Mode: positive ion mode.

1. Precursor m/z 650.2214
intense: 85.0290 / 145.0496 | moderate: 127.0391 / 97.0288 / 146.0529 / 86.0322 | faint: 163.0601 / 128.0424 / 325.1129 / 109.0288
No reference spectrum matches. Formula: undetermined. Small ions: 127.0391 C6H7O3+, 109.0288 C6H5O2+, 97.0288 C5H5O2+, 85.0290 C4H5O2+. It comes off at 290 s.

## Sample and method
Organism listed for the study: Streptomyces
MS platform: Q Exactive
Study: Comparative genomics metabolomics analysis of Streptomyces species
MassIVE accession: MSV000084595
